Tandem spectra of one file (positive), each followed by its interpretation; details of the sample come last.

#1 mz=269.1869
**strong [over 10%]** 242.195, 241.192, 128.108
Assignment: Tentative composition C14H25N2O3+. Confidence 0.68. Elutes at 818 s.
Fragment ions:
128.108 C7H14NO+
241.192 C13H25N2O2+ (CO lost)

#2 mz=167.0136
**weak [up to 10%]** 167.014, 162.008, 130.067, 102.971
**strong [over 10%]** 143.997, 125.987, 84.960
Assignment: Likely inorganic or metal-containing ion. Confidence 0.80. Elutes at 848 s.

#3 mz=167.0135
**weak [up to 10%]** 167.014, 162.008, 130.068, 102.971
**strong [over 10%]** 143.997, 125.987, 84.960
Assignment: Likely inorganic or metal-containing ion. Confidence 0.80. Elutes at 853 s.

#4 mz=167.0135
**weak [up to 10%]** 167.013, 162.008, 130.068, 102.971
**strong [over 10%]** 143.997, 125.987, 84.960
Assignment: Likely inorganic or metal-containing ion. Confidence 0.80. Elutes at 858 s.

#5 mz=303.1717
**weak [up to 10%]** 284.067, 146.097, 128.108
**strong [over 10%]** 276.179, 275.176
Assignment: Mass differences fit CO to 275.176. Tentative formulas, best first: C17H23N2O3+ 0.55. The first would be C17H22N2O3 as [M+H]+. Under C17H23N2O3+: main product ions: 275.176 C16H23N2O2+, 146.097 C10H12N+, 128.108 C7H14NO+. Elutes at 863 s.

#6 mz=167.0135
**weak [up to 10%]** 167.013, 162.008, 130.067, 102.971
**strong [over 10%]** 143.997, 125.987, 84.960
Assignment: Likely inorganic or metal-containing ion. Confidence 0.80. Elutes at 867 s.

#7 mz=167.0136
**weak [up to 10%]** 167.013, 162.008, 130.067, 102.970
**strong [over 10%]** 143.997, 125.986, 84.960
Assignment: Likely inorganic or metal-containing ion. Confidence 0.80. Elutes at 872 s.

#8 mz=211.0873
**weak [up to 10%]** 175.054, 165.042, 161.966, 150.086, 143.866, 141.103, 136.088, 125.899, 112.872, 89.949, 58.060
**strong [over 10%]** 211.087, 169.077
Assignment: Tentative composition C13H11N2O+. Elutes at 894 s.

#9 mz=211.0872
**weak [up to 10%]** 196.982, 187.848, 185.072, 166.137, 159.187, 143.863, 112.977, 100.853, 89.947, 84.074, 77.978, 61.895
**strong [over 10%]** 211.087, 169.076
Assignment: C13H11N2O+; most likely C13H10N2O as [M+H]+. No structure assigned. Confidence 0.88. Elutes at 900 s.
Fragment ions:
169.076 C11H9N2+ (C2H2O lost)
185.072 C11H9N2O+ (C2H2 lost)
211.087 precursor
Ranked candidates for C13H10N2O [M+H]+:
1-acetyl beta carboline, CC(=O)c1nccc2c1[nH]c1ccccc12, p=0.42
1-(9H-pyrido[3,4-b]indol-3-yl)ethanone, CC(=O)c1cc2c(cn1)[nH]c1ccccc12, p=0.03
none of these, p=0.55

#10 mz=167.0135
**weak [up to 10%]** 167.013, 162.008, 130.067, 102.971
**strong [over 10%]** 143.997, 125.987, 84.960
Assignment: Likely inorganic or metal-containing ion. Confidence 0.80. Elutes at 910 s.

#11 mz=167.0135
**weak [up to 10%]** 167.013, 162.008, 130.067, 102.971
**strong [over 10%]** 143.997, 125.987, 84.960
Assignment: Likely inorganic or metal-containing ion. Confidence 0.80. Elutes at 912 s.

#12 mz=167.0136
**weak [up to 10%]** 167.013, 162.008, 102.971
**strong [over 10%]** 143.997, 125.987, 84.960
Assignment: Likely inorganic or metal-containing ion. Confidence 0.80. Elutes at 937 s.

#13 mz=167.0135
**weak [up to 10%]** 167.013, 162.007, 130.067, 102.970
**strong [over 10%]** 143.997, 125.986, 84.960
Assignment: Likely inorganic or metal-containing ion. Confidence 0.80. Elutes at 961 s.

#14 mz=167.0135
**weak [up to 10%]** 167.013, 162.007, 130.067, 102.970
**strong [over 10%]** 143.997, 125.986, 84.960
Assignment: Likely inorganic or metal-containing ion. Confidence 0.80. Elutes at 964 s.

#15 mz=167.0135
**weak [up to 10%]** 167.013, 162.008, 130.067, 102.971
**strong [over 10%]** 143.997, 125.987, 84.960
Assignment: Likely inorganic or metal-containing ion. Confidence 0.80. Elutes at 977 s.

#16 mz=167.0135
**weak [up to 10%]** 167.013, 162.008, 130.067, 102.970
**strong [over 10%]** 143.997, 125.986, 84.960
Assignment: Likely inorganic or metal-containing ion. Confidence 0.80. Elutes at 979 s.

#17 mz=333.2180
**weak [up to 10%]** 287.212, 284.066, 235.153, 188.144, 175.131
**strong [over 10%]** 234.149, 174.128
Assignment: Tentative formulas, best first: C19H29N2O3+ 0.77. The first would be C19H28N2O3 as [M+H]+. Under C19H29N2O3+: fragment formulas: 287.212 C18H27N2O+, 234.149 C14H20NO2+, 188.144 C13H18N+, 174.128 C12H16N+. Elutes at 980 s.

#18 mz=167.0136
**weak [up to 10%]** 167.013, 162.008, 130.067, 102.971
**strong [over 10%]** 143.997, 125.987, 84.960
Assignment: Likely inorganic or metal-containing ion. Confidence 0.80. Elutes at 992 s.

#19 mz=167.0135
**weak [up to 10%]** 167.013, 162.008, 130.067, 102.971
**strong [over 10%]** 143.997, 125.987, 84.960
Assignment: Likely inorganic or metal-containing ion. Confidence 0.80. Elutes at 997 s.

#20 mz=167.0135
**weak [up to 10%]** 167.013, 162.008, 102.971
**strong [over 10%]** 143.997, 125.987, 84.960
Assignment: Likely inorganic or metal-containing ion. Confidence 0.80. Elutes at 1000 s.

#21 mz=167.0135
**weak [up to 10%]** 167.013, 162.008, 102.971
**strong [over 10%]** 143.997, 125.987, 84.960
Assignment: Likely inorganic or metal-containing ion. Confidence 0.80. Elutes at 1038 s.

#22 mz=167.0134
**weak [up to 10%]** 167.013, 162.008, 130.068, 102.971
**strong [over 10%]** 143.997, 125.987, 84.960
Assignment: Likely inorganic or metal-containing ion. Confidence 0.80. Elutes at 1042 s.

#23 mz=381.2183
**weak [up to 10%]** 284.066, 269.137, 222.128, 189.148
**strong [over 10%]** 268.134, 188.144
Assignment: Tentative formulas, best first: C23H29N2O3+ 0.57. The first would be C23H28N2O3 as [M+H]+. Under C23H29N2O3+: assigned ions: 268.134 C17H18NO2+, 188.144 C13H18N+. Elutes at 1052 s.

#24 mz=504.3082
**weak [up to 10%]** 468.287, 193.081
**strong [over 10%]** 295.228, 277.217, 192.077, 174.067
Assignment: Tentative formulas, best first: C27H42N3O6+ 0.17. Elutes at 1061 s.

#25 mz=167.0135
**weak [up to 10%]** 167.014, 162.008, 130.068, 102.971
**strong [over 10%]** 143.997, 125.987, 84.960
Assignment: Likely inorganic or metal-containing ion. Confidence 0.80. Elutes at 1076 s.

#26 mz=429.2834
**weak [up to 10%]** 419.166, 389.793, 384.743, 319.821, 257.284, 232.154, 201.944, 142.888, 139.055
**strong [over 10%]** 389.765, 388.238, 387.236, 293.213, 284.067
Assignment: Mass differences fit C3H6 to 387.236. Elutes at 1078 s.

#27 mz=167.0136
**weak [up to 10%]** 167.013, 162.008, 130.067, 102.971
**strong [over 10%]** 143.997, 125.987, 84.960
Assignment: Likely inorganic or metal-containing ion. Confidence 0.80. Elutes at 1083 s.

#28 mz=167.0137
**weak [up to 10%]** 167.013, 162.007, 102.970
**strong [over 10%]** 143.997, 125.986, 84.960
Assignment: Likely inorganic or metal-containing ion. Confidence 0.80. Elutes at 1089 s.

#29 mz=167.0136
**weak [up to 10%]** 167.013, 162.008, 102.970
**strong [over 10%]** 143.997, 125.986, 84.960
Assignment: Likely inorganic or metal-containing ion. Confidence 0.80. Elutes at 1096 s.

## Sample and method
Species named by the depositors: Actinobacteria
Data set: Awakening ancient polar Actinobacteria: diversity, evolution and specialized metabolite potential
